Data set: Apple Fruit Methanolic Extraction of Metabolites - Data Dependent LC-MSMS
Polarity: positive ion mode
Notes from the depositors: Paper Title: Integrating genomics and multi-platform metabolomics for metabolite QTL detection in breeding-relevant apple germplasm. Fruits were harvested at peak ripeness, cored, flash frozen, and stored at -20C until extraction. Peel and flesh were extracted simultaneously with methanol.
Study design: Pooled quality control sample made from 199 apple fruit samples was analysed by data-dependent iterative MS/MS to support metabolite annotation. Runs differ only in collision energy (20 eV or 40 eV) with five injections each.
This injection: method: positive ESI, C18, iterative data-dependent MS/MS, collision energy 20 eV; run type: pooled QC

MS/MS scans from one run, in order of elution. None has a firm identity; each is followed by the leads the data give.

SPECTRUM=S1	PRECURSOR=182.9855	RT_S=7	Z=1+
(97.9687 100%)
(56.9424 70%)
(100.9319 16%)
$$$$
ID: Likely iron adduct ion: FeC5H7N2O2+.

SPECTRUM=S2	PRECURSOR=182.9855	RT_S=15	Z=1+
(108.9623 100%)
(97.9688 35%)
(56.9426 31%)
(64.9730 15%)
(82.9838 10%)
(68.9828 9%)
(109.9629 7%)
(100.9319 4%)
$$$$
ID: Likely inorganic or metal-containing ion.

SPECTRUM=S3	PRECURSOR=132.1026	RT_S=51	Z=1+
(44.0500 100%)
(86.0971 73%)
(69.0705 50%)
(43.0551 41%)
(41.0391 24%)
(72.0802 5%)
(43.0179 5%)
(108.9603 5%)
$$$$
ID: [M+H]+ of C6H13NO2; a weak lead is Isoleucine, CCC(C)C(N)C(=O)O or something close to it. Class: Carboxylic acids and derivatives.
Ranked candidates for C6H13NO2 [M+H]+: Isoleucine, CCC(C)C(N)C(=O)O, p=66% | Leucine, CC(C)CC(N)C(=O)O, p=16% | not listed, p=18%
Annotated peaks: 86.0971 = C5H12N+ | 72.0802 = C4H10N+ | 69.0705 = C5H9+ | 44.0500 = C2H6N+ | 43.0551 = C3H7+ | 43.0179 = C2H3O+ | 41.0391 = C3H5+

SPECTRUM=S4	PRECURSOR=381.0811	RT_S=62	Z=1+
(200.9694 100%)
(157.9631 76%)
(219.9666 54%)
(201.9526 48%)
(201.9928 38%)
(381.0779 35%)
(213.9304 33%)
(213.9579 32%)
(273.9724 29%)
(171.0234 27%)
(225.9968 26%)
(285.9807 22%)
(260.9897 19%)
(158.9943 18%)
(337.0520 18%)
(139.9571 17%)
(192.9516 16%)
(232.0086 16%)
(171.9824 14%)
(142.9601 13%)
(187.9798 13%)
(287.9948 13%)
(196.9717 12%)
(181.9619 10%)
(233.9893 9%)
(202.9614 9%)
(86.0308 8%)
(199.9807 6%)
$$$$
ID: Likely inorganic or metal-containing ion.

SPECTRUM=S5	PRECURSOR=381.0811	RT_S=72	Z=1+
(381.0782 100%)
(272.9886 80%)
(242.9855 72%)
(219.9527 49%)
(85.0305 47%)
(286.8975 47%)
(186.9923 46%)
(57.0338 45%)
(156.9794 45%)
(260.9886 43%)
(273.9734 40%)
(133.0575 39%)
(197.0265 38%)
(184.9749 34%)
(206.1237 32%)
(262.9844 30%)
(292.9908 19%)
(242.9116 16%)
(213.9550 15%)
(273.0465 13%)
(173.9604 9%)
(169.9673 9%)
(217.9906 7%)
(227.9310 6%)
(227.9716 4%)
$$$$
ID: Likely inorganic or metal-containing ion.

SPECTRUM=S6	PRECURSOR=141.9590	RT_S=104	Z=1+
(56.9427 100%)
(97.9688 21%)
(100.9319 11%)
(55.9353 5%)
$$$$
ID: Likely inorganic or metal-containing ion.

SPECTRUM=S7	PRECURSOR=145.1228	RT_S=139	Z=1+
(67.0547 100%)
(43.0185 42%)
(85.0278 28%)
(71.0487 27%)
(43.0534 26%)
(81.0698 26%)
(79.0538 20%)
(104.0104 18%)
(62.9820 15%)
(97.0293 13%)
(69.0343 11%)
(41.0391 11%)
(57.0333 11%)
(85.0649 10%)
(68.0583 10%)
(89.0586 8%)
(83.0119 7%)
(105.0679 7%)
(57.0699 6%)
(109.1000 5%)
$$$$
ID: Likely formula C8H16O2 ([M+H]+, ion C8H17O2+).
Annotated peaks: 85.0649 = C5H9O+ | 81.0698 = C6H9+ | 79.0538 = C6H7+ | 71.0487 = C4H7O+ | 69.0343 = C4H5O+ | 67.0547 = C5H7+ | 57.0699 = C4H9+ | 57.0333 = C3H5O+ | 43.0534 = C3H7+ | 43.0185 = C2H3O+ | 41.0391 = C3H5+

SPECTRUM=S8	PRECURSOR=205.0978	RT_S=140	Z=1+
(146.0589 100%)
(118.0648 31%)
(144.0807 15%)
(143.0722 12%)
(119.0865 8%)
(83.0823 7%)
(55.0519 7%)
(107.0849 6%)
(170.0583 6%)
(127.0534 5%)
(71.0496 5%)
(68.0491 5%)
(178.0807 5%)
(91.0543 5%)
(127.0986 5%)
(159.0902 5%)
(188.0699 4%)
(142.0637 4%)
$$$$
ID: The ion is C11H13N2O2+. This scan alone may not settle the call.

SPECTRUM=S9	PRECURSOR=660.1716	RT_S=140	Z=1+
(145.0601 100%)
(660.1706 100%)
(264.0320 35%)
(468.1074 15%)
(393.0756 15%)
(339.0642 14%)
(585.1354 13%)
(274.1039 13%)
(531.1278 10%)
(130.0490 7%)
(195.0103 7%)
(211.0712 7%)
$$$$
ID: Ion formula probably C26H34N3O15S+.

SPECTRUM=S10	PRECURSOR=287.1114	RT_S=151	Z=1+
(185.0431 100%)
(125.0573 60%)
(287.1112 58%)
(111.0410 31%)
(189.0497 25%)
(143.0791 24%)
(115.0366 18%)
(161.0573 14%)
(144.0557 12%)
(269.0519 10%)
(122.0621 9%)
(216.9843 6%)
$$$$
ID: Ion formula probably C11H20NaO7+.
Ranked candidates for C11H20O7 [M+Na]+: CCCCC(=O)OC1(CO)OC(CO)C(O)C1O, p=11% | CC(C)CC(=O)OC1OC(CO)C(O)C(O)C1O, p=3% | not listed, p=86%
Annotated peaks: 287.1112 = C11H20NaO7+ precursor | 185.0431 = C6H10NaO5+ | 125.0573 = C5H10NaO2+ | 115.0366 = C3H8NaO3+ | 111.0410 = C4H8NaO2+

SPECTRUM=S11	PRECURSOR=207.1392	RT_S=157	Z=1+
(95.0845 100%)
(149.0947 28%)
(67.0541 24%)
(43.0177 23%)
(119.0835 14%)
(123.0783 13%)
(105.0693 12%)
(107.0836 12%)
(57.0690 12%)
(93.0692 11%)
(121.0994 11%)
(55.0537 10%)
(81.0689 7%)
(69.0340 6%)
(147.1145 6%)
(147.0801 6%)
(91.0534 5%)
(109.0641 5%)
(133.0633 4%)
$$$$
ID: The ion is C13H19O2+. This scan alone may not settle the call.

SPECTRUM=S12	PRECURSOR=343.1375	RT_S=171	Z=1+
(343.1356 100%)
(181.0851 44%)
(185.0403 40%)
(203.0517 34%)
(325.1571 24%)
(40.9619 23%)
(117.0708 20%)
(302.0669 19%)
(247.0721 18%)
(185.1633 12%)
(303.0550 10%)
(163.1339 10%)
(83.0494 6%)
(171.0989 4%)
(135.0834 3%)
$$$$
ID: The ion is C14H24NaO8+. This scan alone may not settle the call.

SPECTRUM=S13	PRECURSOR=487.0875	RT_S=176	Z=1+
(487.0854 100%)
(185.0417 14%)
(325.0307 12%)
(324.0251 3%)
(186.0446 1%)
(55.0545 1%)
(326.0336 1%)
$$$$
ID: [M+Na]+ of C21H20O12; a weak lead is Hyperoside, O=c1c(OC2OC(CO)C(O)C(O)C2O)c(-c2ccc(O)c(O)c2)oc2cc(O)cc(O)c12 or something close to it. Class: Flavonoids.
Ranked candidates for C21H20O12 [M+Na]+: Hyperoside, O=c1c(OC2OC(CO)C(O)C(O)C2O)c(-c2ccc(O)c(O)c2)oc2cc(O)cc(O)c12, p=65% | Isoquercitroside, O=c1c(OC2OC(C(O)CO)C(O)C2O)c(-c2ccc(O)c(O)c2)oc2cc(O)cc(O)c12, p=8% | not listed, p=27%
Annotated peaks: 487.0854 = C21H20NaO12+ precursor | 324.0251 = C15H9NaO7+• | 185.0417 = C6H10NaO5+ | 55.0545 = C4H7+

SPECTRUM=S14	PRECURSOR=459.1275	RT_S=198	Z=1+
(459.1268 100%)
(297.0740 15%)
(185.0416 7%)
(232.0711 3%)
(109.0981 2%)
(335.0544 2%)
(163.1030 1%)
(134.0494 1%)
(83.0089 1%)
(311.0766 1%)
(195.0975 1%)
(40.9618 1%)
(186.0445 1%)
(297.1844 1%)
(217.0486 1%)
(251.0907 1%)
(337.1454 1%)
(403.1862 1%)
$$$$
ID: [M+Na]+ of C21H24O10; a weak lead is Phloridzin, O=C(CCc1ccc(O)cc1)c1c(O)cc(O)cc1OC1OC(CO)C(O)C(O)C1O or something close to it.
Ranked candidates for C21H24O10 [M+Na]+: Phloridzin, O=C(CCc1ccc(O)cc1)c1c(O)cc(O)cc1OC1OC(CO)C(O)C(O)C1O, p=34% | not listed, p=66%
Annotated peaks: 459.1268 = C21H24NaO10+ precursor | 335.0544 = C19H11O6+ | 311.0766 = C14H15O8+ | 297.0740 = C15H14NaO5+ | 232.0711 = C11H13NaO4+• | 217.0486 = C10H10NaO4+ | 185.0416 = C6H10NaO5+

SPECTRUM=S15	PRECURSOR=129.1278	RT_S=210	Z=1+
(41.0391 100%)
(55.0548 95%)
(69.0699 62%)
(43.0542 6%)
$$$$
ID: Likely formula C8H16O ([M+H]+, ion C8H17O+).
Ranked candidates for C8H16O [M+H]+: Octanal, CCCCCCCC=O, p=7% | 2-Ethylhexanal, CCCCC(C=O)CC, p=6% | not listed, p=87%
Annotated peaks: 69.0699 = C5H9+ | 55.0548 = C4H7+ | 43.0542 = C3H7+ | 41.0391 = C3H5+

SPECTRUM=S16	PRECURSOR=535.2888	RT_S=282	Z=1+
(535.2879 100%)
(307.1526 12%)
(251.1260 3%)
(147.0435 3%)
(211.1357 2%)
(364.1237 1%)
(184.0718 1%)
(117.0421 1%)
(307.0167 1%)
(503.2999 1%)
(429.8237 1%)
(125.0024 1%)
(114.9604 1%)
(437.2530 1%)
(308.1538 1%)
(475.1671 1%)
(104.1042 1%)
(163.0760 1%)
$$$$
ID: Ion formula probably C27H44NaO9+.
Annotated peaks: 535.2879 = C27H44NaO9+ precursor | 307.1526 = C15H24NaO5+ | 251.1260 = C12H20NaO4+ | 163.0760 = C10H11O2+ | 147.0435 = C9H7O2+

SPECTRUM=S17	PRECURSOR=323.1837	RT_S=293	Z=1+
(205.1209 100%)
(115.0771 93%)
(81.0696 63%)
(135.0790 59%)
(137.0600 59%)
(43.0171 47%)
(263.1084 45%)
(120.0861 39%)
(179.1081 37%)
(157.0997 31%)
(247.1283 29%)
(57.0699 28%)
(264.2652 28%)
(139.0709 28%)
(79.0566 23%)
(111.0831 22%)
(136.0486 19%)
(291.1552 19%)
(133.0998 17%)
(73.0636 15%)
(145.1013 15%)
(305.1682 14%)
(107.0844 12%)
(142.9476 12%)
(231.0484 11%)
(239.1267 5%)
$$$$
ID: By mass alone: 145.1013 C11H13+, 81.0696 C6H9+, 57.0699 C4H9+, 43.0171 C2H3O+. No confident formula. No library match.

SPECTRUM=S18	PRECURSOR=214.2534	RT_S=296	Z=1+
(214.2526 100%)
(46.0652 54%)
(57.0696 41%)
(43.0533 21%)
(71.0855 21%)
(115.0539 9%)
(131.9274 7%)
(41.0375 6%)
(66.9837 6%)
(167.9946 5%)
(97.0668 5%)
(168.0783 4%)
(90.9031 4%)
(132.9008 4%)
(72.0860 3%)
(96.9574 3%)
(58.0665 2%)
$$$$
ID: [M+H]+ of C14H31N; a weak lead is N,N-Dimethyldodecylamine, CCCCCCCCCCCCN(C)C or something close to it. Class: Organonitrogen compounds. This scan alone may not settle the call.
Ranked candidates for C14H31N [M+H]+: N,N-Dimethyldodecylamine, CCCCCCCCCCCCN(C)C, p=60% | not listed, p=40%
Annotated peaks: 214.2526 = C14H32N+ precursor | 71.0855 = C5H11+ | 57.0696 = C4H9+ | 46.0652 = C2H8N+

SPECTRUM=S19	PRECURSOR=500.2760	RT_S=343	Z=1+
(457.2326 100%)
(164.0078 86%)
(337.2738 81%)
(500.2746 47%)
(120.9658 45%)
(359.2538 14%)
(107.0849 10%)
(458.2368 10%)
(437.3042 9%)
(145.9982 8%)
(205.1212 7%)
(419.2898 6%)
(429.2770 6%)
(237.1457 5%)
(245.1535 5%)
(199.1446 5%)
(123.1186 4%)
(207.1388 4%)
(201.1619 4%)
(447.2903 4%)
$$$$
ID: Likely the lipid LPE 18:2 (C23H44NO7P, [M+Na]+).
Annotated peaks: 500.2746 = C23H44NNaO7P+ precursor | 457.2326 = C21H39NaO7P+ | 447.2903 = C23H44O6P+ | 245.1535 = C16H21O2+ | 237.1457 = C12H22NaO3+ | 207.1388 = C13H19O2+ | 205.1212 = C11H18NaO2+ | 145.9982 = C2H6NNaO3P+ | 107.0849 = C8H11+
